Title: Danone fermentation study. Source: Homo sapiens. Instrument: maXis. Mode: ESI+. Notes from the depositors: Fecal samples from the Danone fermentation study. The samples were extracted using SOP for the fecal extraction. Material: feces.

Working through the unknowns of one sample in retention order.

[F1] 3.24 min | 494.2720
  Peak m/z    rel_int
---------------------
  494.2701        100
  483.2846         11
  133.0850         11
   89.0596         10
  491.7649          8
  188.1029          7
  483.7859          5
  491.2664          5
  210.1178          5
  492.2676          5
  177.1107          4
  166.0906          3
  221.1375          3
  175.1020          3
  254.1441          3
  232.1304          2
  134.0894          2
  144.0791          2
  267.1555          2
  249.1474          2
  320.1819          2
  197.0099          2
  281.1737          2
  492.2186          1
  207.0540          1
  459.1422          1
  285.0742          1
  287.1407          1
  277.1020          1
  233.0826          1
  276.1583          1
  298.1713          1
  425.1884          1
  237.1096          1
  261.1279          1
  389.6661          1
Tentative composition C24H41NNaO8+. Another ion of the same compound would help confirm this.

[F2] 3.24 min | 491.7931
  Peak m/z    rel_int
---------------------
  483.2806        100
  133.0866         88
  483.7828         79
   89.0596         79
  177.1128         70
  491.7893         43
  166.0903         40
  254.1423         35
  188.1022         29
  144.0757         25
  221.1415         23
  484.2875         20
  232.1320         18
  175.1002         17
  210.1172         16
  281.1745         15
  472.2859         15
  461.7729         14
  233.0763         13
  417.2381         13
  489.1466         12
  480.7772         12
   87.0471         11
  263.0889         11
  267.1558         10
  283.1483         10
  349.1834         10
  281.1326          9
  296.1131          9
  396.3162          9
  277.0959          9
By mass alone: 144.0757 C5H10N3O2+, 133.0866 C6H13O3+, 89.0596 C4H9O2+. Commonly read as 133.0866 (polyethylene glycol unit), 89.0596 (polyethylene glycol unit), though other structures fit. No confident formula. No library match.

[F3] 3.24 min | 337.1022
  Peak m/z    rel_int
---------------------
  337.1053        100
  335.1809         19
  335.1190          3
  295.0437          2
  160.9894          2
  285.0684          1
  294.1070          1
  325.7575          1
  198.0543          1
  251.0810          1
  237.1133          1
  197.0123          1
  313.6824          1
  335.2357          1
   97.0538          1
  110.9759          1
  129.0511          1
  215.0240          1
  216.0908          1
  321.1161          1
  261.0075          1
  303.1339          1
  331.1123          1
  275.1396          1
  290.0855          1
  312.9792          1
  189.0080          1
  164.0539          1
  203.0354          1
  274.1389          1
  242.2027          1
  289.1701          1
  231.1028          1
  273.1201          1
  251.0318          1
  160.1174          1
Tentative composition C18H18NaO5+. This scan alone may not settle the call.
